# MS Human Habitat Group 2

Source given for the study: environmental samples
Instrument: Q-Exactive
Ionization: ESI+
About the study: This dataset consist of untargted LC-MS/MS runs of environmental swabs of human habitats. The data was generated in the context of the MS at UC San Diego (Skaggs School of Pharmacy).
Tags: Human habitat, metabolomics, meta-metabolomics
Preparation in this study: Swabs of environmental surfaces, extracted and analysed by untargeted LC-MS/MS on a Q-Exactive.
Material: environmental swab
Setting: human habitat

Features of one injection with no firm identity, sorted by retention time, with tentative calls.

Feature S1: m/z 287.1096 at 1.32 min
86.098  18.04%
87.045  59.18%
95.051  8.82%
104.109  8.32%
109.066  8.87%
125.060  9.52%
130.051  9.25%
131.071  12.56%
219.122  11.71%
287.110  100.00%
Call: Small ions: 131.071 C6H11O3+, 125.060 C7H9O2+, 87.045 C4H7O2+.

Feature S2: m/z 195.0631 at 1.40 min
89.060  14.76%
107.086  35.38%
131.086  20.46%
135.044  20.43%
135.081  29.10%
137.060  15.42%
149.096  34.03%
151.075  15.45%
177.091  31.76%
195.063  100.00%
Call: Best ion formula, uncertain: C8H12NaO4+.

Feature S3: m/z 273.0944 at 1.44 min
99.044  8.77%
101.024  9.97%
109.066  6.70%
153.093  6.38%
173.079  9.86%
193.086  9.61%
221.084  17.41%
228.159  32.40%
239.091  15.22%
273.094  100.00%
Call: Small ions: 101.024 C4H5O3+, 99.044 C5H7O2+.

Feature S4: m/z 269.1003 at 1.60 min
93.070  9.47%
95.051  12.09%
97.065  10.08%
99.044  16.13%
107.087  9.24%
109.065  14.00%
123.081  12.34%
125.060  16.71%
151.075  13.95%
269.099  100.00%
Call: The ion is C11H18NaO6+. This ion alone may not settle the call.

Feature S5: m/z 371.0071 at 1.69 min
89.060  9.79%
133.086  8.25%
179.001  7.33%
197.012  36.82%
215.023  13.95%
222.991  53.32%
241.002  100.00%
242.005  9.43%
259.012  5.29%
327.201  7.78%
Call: Likely metal adduct ion.

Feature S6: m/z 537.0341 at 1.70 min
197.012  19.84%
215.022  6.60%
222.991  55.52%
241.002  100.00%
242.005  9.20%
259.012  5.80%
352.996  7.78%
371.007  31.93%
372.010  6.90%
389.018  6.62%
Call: Formula candidates: C22H17O14S+ 0.12.

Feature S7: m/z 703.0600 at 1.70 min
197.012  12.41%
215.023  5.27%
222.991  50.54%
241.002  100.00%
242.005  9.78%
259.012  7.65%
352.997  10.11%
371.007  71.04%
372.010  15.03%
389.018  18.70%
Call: Formula candidates: C30H23O18S+ 0.08.

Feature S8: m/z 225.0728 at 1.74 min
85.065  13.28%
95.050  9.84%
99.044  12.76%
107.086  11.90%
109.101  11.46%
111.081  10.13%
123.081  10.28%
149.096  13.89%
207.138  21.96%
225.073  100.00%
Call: Ion C9H14NaO5+, likely [M+Na]+ of C9H14O5; structure open.
Peak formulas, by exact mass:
  85.065 C5H9O+
  95.050 C6H7O+
  99.044 C5H7O2+
  107.086 C8H11+
  111.081 C7H11O+
  225.073 C9H14NaO5+ precursor

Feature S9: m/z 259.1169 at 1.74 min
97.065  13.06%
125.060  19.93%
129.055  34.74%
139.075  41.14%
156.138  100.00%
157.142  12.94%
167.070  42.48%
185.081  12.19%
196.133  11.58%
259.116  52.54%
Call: Losses from the precursor: C6H10O5 to 97.065. Small ions: 129.055 C6H9O3+, 125.060 C7H9O2+, 97.065 C6H9O+.

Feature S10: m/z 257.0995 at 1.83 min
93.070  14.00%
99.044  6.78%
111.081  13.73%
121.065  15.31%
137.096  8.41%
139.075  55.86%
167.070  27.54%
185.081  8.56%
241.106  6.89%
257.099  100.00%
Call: Small ions: 121.065 C8H9O+, 111.081 C7H11O+, 99.044 C5H7O2+, 93.070 C7H9+.

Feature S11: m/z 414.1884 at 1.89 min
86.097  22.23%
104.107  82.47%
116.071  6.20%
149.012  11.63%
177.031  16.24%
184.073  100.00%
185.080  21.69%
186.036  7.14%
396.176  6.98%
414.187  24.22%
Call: A weak lead: LPC 8:1;O2, C16H32NO9P, [M+H]+.
Peak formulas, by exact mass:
  86.097 C5H12N+
  104.107 C5H14NO+
  116.071 C5H10NO2+
  177.031 C6H10O4P+
  184.073 C5H15NO4P+
  185.080 C9H13O4+
  414.187 C16H33NO9P+ precursor

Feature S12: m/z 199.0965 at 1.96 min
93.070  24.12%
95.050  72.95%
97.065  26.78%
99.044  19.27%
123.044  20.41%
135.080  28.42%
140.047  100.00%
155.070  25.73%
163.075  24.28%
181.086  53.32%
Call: Ion C10H15O4+, likely [M+H]+ of C10H14O4; structure open. A better scan would help confirm this.
Peak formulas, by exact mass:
  93.070 C7H9+
  95.050 C6H7O+
  97.065 C6H9O+
  99.044 C5H7O2+
  123.044 C7H7O2+
  135.080 C9H11O+
  140.047 C7H8O3+•
  155.070 C8H11O3+
  163.075 C10H11O2+
  181.086 C10H13O3+

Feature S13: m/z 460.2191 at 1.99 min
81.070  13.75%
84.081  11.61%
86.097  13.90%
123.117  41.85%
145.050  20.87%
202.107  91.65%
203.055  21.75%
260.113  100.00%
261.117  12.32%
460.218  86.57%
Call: Best ion formula, uncertain: C21H34NO10+.
Ranked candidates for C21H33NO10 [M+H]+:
  CC1(C)CC(OC(=O)CCC(=O)O)CC(C)(C)N1CCOC(=O)CCC(=O)OCC(=O)O (in silico), p=11%
  something else, p=89%
Peak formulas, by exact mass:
  81.070 C6H9+
  84.081 C5H10N+
  86.097 C5H12N+
  123.117 C9H15+
  145.050 C6H9O4+
  202.107 C9H16NO4+
  203.055 C8H11O6+
  260.113 C11H18NO6+
  460.218 C21H34NO10+ precursor

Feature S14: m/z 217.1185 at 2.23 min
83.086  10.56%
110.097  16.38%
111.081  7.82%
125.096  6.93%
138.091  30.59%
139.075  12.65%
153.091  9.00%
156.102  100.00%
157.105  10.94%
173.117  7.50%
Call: Ion C9H17N2O4+, likely [M+H]+ of C9H16N2O4; structure open.
Ranked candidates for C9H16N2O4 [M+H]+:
  NC(=O)NC(=O)CCCCCCC(=O)O (in silico), p=19%
  something else, p=81%
Peak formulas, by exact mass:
  83.086 C6H11+
  110.097 C7H12N+
  111.081 C7H11O+
  138.091 C8H12NO+
  139.075 C8H11O2+
  156.102 C8H14NO2+

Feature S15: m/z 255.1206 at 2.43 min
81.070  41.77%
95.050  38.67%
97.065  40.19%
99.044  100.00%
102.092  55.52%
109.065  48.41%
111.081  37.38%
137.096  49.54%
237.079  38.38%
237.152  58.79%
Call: Best ion formula, uncertain: C11H20NaO5+. The call may need more than this one scan.
Peak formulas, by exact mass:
  81.070 C6H9+
  95.050 C6H7O+
  97.065 C6H9O+
  99.044 C5H7O2+
  109.065 C7H9O+
  111.081 C7H11O+
  137.096 C9H13O+

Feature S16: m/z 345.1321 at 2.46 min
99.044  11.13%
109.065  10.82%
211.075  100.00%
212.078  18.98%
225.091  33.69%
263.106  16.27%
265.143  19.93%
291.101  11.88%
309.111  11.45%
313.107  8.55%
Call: Ion C19H21O6+, likely [M+H]+ of C19H20O6; structure open. A better scan would help confirm this.
Ranked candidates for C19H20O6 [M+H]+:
  carpinontriol B, O=C1CCc2ccc(O)c(c2)-c2cc(ccc2O)CC(O)C(O)C1O, p=10%
  Carpinontriol A, O=C1CC(O)C(O)Cc2ccc(O)c(c2)-c2cc(ccc2O)CC1O, p=9%
  O=C1CC(O)Cc2ccc(O)c(c2)-c2cc(ccc2O)CC(O)C1O, p=4%
  something else, p=77%
Peak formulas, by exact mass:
  99.044 C5H7O2+
  109.065 C7H9O+
  211.075 C14H11O2+
  225.091 C15H13O2+
  263.106 C18H15O2+
  291.101 C19H15O3+
  313.107 C18H17O5+

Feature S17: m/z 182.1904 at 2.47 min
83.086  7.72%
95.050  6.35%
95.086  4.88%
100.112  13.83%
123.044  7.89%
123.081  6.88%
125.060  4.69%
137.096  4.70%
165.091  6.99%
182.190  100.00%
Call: The ion is C12H24N+.

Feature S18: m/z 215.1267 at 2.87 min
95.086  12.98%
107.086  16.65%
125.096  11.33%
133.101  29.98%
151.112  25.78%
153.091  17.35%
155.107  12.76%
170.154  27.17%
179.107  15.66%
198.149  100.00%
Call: Ion C11H19O4+, likely [M+H]+ of C11H18O4; structure open.
Peak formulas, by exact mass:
  95.086 C7H11+
  107.086 C8H11+
  133.101 C10H13+
  151.112 C10H15O+
  153.091 C9H13O2+
  155.107 C9H15O2+
  179.107 C11H15O2+

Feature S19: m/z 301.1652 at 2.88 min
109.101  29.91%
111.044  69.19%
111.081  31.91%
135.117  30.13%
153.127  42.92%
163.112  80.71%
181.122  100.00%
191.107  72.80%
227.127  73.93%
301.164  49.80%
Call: Best ion formula, uncertain: C15H25O6+.
Peak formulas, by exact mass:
  109.101 C8H13+
  111.044 C6H7O2+
  111.081 C7H11O+
  135.117 C10H15+
  153.127 C10H17O+
  163.112 C11H15O+
  181.122 C11H17O2+
  191.107 C12H15O2+
  227.127 C12H19O4+
  301.164 C15H25O6+ precursor

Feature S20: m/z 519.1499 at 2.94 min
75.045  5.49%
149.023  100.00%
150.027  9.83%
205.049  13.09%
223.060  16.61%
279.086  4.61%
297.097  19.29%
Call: Best ion formula, uncertain: C25H27O12+.
Peak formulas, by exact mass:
  75.045 C3H7O2+
  149.023 C8H5O3+
  205.049 C11H9O4+
  223.060 C11H11O5+
  279.086 C14H15O6+
  297.097 C14H17O7+

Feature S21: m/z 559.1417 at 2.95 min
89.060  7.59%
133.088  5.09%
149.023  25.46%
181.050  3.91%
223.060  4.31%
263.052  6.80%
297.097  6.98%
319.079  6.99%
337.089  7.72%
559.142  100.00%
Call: Small ions: 89.060 C4H9O2+. Often a marker: 89.060 (polyethylene glycol unit); isomers are possible.

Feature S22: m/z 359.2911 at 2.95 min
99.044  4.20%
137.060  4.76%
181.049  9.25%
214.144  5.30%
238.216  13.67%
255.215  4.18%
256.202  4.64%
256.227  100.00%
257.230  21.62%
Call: Formula candidates: C19H39N2O4+ 0.16.

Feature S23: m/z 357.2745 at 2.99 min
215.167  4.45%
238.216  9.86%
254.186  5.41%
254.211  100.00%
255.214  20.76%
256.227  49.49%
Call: Formula candidates: C19H37N2O4+ 0.32.

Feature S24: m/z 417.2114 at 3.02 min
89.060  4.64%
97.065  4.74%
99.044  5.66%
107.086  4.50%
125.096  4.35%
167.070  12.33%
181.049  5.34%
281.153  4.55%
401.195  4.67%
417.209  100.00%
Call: Small ions: 107.086 C8H11+, 99.044 C5H7O2+, 97.065 C6H9O+, 89.060 C4H9O2+. Often a marker: 89.060 (polyethylene glycol unit); isomers are possible.

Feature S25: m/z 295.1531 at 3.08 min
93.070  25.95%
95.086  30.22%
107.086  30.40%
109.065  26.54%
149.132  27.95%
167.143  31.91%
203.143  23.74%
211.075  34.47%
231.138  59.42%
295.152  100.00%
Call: Losses from the precursor: CH2O2 + H2O to 231.138. Formula candidates: C16H23O5+ 0.89. The first would be C16H22O5 as [M+H]+. Assuming C16H23O5+: assigned ions: 231.138 C15H19O2+, 211.075 C14H11O2+, 203.143 C14H19O+, 167.143 C11H19O+, 149.132 C11H17+, 109.065 C7H9O+, 107.086 C8H11+, 95.086 C7H11+, 93.070 C7H9+.

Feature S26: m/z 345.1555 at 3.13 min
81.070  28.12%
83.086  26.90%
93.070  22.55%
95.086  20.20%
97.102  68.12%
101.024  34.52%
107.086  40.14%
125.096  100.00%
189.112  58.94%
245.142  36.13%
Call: Formula candidates: C17H21N4O4+ 0.65. The first would be C17H20N4O4 as [M+H]+. Assuming C17H21N4O4+: fragments: 189.112 C9H17O4+, 107.086 C8H11+, 101.024 C4H5O3+, 97.102 C7H13+, 95.086 C7H11+, 93.070 C7H9+, 83.086 C6H11+, 81.070 C6H9+.

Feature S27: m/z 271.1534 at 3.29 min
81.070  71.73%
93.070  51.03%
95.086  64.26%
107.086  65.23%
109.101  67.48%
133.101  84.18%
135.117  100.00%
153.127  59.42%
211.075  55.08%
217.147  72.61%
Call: Best ion formula, uncertain: C14H23O5+.
Peak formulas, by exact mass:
  81.070 C6H9+
  93.070 C7H9+
  95.086 C7H11+
  107.086 C8H11+
  109.101 C8H13+
  133.101 C10H13+
  135.117 C10H15+
  153.127 C10H17O+

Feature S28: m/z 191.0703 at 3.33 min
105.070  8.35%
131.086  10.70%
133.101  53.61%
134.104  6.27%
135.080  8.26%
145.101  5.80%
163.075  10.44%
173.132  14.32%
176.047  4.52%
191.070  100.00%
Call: The ion is C11H11O3+.

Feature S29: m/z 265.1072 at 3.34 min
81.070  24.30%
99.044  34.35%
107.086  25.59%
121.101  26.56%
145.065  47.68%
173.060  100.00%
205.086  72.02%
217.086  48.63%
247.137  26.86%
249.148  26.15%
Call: Ion C14H17O5+, likely [M+H]+ of C14H16O5; structure open.
Peak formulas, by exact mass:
  81.070 C6H9+
  99.044 C5H7O2+
  107.086 C8H11+
  121.101 C9H13+
  145.065 C10H9O+
  173.060 C11H9O2+
  205.086 C12H13O3+
  217.086 C13H13O3+

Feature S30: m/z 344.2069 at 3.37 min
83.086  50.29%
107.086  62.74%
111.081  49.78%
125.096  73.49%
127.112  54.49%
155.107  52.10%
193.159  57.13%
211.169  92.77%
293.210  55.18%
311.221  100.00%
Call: Best ion formula, uncertain: C17H30NO6+.
Peak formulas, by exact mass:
  83.086 C6H11+
  107.086 C8H11+
  111.081 C7H11O+
  127.112 C8H15O+
  155.107 C9H15O2+
  193.159 C13H21O+
  211.169 C13H23O2+
